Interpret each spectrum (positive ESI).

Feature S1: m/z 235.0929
{60.0452, 0.712} = C2H6NO+ (loss of C6H9NO5), {84.0451, 0.771} = C4H6NO+ (loss of C4H9NO5),
{88.0400, 0.211} = C3H6NO2+ (loss of C5H9NO4), {102.0555, 0.035},
{106.0504, 1.000} = C3H8NO3+ (loss of C5H7NO3), {126.0553, 0.098} = C6H8NO2+ (loss of C2H7NO4),
{130.0502, 0.312} = C5H8NO3+ (loss of C3H7NO3), {171.0766, 0.046} = C7H11N2O3+ (loss of CH2O2 + H2O),
{172.0607, 0.215} = C7H10NO4+ (loss of CH5NO2), {217.0821, 0.065} = C8H13N2O5+ (loss of H2O),
{218.0663, 0.078} = C8H12NO6+ (loss of NH3), {235.0929, 0.047} = C8H15N2O6+ precursor
-> Likely NC(CCC(=O)NC(CO)C(=O)O)C(=O)O (C8H14N2O6, [M+H]+). Likely class: Carboxylic acids and derivatives. Estimated probability 0.77. RT 60 s.
Structure candidates for C8H14N2O6 [M+H]+, most likely first: 0.77 NC(CCC(=O)NC(CO)C(=O)O)C(=O)O | 0.23 something else

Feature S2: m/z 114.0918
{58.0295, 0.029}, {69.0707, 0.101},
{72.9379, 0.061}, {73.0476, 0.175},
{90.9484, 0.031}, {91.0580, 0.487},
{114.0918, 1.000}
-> Composition C6H12NO+; not identified further. RT 63 s.

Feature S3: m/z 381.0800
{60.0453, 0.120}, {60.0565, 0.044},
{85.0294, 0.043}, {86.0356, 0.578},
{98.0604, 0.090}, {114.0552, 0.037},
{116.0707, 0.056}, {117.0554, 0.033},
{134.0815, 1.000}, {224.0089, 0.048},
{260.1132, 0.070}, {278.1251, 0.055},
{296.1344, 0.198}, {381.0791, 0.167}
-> Small ions: 134.0815 C5H12NO3+, 98.0604 C5H8NO+. No formula scored well. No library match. RT 58 s.

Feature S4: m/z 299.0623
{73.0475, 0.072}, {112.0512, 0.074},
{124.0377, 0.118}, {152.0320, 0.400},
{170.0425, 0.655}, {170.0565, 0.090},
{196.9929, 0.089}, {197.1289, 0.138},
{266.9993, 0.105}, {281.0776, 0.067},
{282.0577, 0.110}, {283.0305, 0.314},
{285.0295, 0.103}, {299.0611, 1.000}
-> Small ions: 170.0565 C6H8N3O3+, 112.0512 C4H6N3O+. No formula scored well. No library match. RT 64 s.

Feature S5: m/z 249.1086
{56.0503, 0.186} = C3H6N+ (loss of C6H11NO6), {74.0608, 0.847} = C3H8NO+ (loss of C6H9NO5),
{84.0451, 0.744} = C4H6NO+ (loss of C5H11NO5), {102.0555, 0.584} = C4H8NO2+ (loss of C5H9NO4),
{120.0659, 1.000} = C4H10NO3+ (loss of C5H7NO3), {130.0502, 0.243} = C5H8NO3+ (loss of C4H9NO3),
{140.0709, 0.105} = C7H10NO2+ (loss of C2H7NO4), {185.0924, 0.085} = C8H13N2O3+ (loss of CH2O2 + H2O),
{186.0764, 0.172} = C8H12NO4+ (loss of CH5NO2), {231.0980, 0.121} = C9H15N2O5+ (loss of H2O),
{232.0820, 0.086} = C9H14NO6+ (loss of NH3), {249.1086, 0.039} = C9H17N2O6+ precursor
-> Likely gamma-glutamylthreonine, CC(O)C(NC(=O)CCC(N)C(=O)O)C(=O)O (C9H16N2O6, [M+H]+). Likely class: Carboxylic acids and derivatives. Estimated probability 0.77. RT 59 s.
Structure candidates for C9H16N2O6 [M+H]+, most likely first: 0.77 gamma-glutamylthreonine, CC(O)C(NC(=O)CCC(N)C(=O)O)C(=O)O | 0.23 something else

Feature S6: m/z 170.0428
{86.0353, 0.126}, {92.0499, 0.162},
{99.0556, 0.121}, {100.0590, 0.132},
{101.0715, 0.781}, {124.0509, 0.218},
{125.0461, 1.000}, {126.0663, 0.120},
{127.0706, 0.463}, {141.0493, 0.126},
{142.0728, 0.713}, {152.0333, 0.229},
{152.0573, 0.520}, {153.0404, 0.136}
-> [M+Na]+ of C5H9NO4: glutamic acid, NC(CCC(=O)O)C(=O)O, or an isomer much like it. RT 58 s.

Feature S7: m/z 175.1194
{60.0564, 0.533}, {70.0659, 1.000} = C4H8N+ (loss of C2H7N3O2),
{72.0815, 0.065} = C4H10N+ (loss of C2H5N3O2), {84.0815, 0.095} = C5H10N+ (loss of CH5N3O2),
{112.0398, 0.041}, {112.0762, 0.204},
{112.0871, 0.046} = C5H10N3+ (loss of CH5NO2), {116.0711, 0.461} = C5H10NO2+ (loss of CH5N3),
{130.0866, 0.045}, {130.0980, 0.193} = C5H12N3O+ (loss of CH3NO),
{140.0712, 0.130}, {158.0816, 0.470},
{158.0936, 0.090} = C6H12N3O2+ (loss of NH3), {175.1196, 0.332} = C6H15N4O2+ precursor
-> Likely Arginine, NC(N)=NCCCC(N)C(=O)O (C6H14N4O2, [M+H]+). Likely class: Carboxylic acids and derivatives. Estimated probability 0.86. RT 59 s.
Structure candidates for C6H14N4O2 [M+H]+, most likely first: 0.86 Arginine, NC(N)=NCCCC(N)C(=O)O | 0.14 something else

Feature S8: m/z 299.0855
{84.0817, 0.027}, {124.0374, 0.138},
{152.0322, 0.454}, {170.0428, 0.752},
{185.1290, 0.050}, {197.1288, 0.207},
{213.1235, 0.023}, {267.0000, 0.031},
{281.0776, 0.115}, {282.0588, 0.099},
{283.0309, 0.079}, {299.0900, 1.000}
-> Precursor loses NH3 to 282.0588, C5H7NO3 to 170.0428. Tentative formulas, best first: C10H16N2NaO7+, score 0.40. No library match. RT 58 s.

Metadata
Sample origin: Synechococcus elongatus
MS platform: Q Exactive HF
Sample metadata: extract: 80% methanol; treatment: CutA protein flow injection; genotype: wild type
Study: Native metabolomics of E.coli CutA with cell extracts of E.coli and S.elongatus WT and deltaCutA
Keywords: CutA, native metabolomics
